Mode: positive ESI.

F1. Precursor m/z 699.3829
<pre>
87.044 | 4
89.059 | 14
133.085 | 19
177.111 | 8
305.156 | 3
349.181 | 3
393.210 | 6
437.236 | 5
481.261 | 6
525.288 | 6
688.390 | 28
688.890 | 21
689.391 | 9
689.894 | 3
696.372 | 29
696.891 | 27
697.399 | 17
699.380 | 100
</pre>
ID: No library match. No confident formula. Low-mass fragments fit 89.059 C4H9O2+, 87.044 C4H7O2+. Elutes at 3.7 min.

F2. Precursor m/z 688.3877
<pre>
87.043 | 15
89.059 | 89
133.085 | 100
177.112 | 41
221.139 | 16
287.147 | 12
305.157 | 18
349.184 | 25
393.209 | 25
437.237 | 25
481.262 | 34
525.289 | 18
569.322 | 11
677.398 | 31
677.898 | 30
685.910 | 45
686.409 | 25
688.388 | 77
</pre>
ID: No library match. No confident formula. Low-mass fragments fit 89.059 C4H9O2+, 87.043 C4H7O2+. Elutes at 3.7 min.

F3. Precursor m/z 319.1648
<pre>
124.077 | 5
134.058 | 13
148.075 | 76 C9H10NO+ (C8H13NO3 lost)
149.081 | 13
150.088 | 5
166.087 | 100
167.089 | 11
176.070 | 16 C10H10NO2+ (C7H13NO2 lost)
194.080 | 81 C10H12NO3+ (C7H11NO lost)
195.085 | 5
257.128 | 5 C15H17N2O2+ (C2H6O2 lost)
259.140 | 6
273.162 | 36
291.171 | 13 C16H23N2O3+ (CO lost)
301.152 | 42 C17H21N2O3+ (H2O lost)
302.160 | 7
317.148 | 6
319.167 | 31 C17H23N2O4+ (precursor)
</pre>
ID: Ion C17H23N2O4+, likely [M+H]+ of C17H22N2O4; structure open. Elutes at 3.6 min.

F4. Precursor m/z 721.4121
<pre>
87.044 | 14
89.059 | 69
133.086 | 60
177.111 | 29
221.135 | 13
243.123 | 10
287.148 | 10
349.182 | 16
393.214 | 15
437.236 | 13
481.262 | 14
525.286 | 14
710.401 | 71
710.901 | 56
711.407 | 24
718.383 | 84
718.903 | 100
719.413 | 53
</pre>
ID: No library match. No confident formula. Low-mass fragments fit 89.059 C4H9O2+, 87.044 C4H7O2+. Elutes at 3.7 min.

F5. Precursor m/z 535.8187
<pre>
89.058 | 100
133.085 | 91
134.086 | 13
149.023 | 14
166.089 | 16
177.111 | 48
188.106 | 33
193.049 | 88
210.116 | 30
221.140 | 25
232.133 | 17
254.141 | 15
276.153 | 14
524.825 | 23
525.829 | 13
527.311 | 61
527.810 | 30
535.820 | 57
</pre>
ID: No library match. No confident formula. Low-mass fragments fit 89.058 C4H9O2+. Elutes at 3.7 min.

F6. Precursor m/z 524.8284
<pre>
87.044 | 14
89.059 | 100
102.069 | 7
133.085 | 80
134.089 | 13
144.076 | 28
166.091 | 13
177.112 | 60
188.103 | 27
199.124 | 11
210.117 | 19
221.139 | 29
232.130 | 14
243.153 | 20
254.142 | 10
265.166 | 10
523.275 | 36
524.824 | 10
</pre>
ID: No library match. No confident formula. Low-mass fragments fit 144.076 C5H10N3O2+, 89.059 C4H9O2+, 87.044 C4H7O2+. Elutes at 3.7 min.

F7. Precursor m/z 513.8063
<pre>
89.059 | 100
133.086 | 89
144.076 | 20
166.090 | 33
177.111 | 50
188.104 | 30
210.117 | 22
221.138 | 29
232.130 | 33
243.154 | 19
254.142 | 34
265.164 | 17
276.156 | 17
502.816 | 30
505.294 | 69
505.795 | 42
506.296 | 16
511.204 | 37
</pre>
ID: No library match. No confident formula. Low-mass fragments fit 144.076 C5H10N3O2+, 89.059 C4H9O2+. Elutes at 3.6 min.

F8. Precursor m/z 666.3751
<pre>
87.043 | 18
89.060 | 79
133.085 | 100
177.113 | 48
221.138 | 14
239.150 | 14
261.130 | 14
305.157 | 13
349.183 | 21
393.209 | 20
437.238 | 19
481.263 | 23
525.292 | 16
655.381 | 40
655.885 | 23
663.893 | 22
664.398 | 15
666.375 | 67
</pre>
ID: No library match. No confident formula. Low-mass fragments fit 89.060 C4H9O2+, 87.043 C4H7O2+. Elutes at 3.6 min.

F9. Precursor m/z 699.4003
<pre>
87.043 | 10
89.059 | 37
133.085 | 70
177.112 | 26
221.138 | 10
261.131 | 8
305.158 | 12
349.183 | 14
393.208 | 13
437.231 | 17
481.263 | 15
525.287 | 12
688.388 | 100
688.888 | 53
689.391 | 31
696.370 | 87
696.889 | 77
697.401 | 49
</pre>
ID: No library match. No confident formula. Low-mass fragments fit 89.059 C4H9O2+, 87.043 C4H7O2+. Elutes at 3.6 min.

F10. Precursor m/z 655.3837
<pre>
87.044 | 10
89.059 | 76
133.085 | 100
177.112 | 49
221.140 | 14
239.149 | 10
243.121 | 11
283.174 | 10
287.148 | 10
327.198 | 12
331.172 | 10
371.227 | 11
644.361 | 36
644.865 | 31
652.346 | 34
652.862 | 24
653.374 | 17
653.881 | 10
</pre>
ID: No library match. Candidate ion formulas, none certain: C38H55O9+ 0.08. Low-mass fragments fit 89.059 C4H9O2+, 87.044 C4H7O2+. Elutes at 3.6 min.

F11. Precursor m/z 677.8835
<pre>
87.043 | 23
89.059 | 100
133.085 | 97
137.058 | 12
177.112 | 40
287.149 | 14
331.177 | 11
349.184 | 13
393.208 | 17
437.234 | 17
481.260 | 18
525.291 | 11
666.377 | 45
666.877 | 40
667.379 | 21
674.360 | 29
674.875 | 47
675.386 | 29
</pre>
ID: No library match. No confident formula. Low-mass fragments fit 89.059 C4H9O2+, 87.043 C4H7O2+. Elutes at 3.6 min.

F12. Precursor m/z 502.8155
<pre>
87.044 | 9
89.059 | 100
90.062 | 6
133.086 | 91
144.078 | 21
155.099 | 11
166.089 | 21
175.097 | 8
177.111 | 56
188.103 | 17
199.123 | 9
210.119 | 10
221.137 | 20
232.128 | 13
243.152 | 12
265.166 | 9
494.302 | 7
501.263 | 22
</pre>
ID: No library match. No confident formula. Low-mass fragments fit 89.059 C4H9O2+, 87.044 C4H7O2+. Elutes at 3.6 min.

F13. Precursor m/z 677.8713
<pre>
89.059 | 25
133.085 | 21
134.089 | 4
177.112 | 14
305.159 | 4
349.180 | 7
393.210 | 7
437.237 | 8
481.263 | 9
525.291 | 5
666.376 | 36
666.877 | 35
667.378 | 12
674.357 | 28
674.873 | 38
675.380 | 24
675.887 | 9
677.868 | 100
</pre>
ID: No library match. No confident formula. Low-mass fragments fit 89.059 C4H9O2+. Elutes at 3.6 min.

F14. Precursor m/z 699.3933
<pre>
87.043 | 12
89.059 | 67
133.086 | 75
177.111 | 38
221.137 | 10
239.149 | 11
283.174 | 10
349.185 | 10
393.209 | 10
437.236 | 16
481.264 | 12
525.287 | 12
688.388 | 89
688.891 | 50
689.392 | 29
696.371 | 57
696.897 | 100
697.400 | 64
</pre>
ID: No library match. No confident formula. Low-mass fragments fit 89.059 C4H9O2+, 87.043 C4H7O2+. Elutes at 3.7 min.

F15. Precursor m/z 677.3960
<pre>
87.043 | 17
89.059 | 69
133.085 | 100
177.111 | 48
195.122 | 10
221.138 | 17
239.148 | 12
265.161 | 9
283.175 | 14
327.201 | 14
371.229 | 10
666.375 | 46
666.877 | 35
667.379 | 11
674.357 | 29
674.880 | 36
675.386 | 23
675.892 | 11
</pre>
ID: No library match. No confident formula. Low-mass fragments fit 89.059 C4H9O2+, 87.043 C4H7O2+. Elutes at 3.7 min.

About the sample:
Organism or sample type: Homo sapiens
Instrument: maXis impact HD
This injection: material: stool (fecal swab); extract: 90% ethanol-water; method: reverse-phase C18 LC-MS, maXis Impact HD qTOF
Dataset: American Gut Phase 1 - Metabolomics
Repository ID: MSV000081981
